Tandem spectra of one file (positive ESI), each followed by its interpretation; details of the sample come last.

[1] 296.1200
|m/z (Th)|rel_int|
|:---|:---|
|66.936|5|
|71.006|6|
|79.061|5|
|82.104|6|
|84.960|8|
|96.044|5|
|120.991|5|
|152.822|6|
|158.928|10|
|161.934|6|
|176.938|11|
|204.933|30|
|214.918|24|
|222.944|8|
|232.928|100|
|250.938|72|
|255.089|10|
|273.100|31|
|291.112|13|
Ion formula probably C17H18N3S+. This scan alone may not settle the call. Some main peaks are unassigned, so the spectrum may be mixed. Elutes at 4.2 min.

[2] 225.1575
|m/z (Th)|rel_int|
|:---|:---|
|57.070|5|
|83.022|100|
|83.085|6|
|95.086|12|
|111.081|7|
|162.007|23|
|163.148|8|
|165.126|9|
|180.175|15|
Low-mass fragments fit 83.085 C6H11+. Formula: undetermined. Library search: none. Elutes at 4.4 min.

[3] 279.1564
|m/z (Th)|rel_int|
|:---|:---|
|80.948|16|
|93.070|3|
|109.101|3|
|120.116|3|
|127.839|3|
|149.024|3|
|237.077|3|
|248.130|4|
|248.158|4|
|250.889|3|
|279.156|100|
Low-mass fragments fit 109.101 C8H13+, 93.070 C7H9+. Formula: undetermined. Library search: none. Elutes at 4.4 min.

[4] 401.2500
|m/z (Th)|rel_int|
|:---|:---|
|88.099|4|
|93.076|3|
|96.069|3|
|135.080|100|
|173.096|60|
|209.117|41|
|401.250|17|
Low-mass fragments fit 135.080 C9H11O+. Formula: undetermined. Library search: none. Elutes at 4.6 min.

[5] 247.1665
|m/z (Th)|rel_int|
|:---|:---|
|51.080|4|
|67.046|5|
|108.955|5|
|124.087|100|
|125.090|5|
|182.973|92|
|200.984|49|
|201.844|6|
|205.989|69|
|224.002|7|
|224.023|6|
Ion formula probably C12H19N6+. This ion alone may not settle the call. Some main peaks are unassigned, so the spectrum may be mixed. Elutes at 4.7 min.

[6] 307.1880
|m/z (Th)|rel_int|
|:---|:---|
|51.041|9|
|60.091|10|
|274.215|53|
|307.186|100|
Ion formula C16H28NaO4+; adduct and structure open. This ion alone may not settle the call. Elutes at 4.8 min.

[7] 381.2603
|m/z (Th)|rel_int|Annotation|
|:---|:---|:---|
|69.066|5||
|171.063|43|C6H12NaO4+|
|173.079|8|C6H14NaO4+|
|205.122|10|C13H17O2+ loss of C7H21NaO3|
|238.905|7||
|257.242|7||
|381.262|100|C20H38NaO5+ precursor|
Ion formula probably C20H38NaO5+. Confidence 0.67. Elutes at 5.6 min.

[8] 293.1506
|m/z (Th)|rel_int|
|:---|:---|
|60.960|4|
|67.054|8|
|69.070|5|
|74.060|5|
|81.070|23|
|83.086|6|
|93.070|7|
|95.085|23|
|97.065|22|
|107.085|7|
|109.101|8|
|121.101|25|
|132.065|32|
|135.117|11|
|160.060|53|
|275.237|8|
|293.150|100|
Low-mass fragments fit 160.060 C6H10NO4+, 135.117 C10H15+, 132.065 C5H10NO3+, 121.101 C9H13+, 109.101 C8H13+, 107.085 C8H11+, 97.065 C6H9O+, 95.085 C7H11+, 93.070 C7H9+, 83.086 C6H11+, 81.070 C6H9+, 74.060 C3H8NO+, 69.070 C5H9+, 67.054 C5H7+. Formula: undetermined. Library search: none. Elutes at 5.8 min.

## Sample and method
Organism or sample type: Homo sapiens
Acquired on: Q Exactive
Time: Visit1
Clinical group: sleep deprivation
Method: C18 positive mode Q Exactive
Sampling clock time: 5:20
Extract: methanol-water (4:1)
Material: blood plasma
Title: ONR Primary - Human-Plasma
Keywords: GNPS, metabolomics, sleep, humans
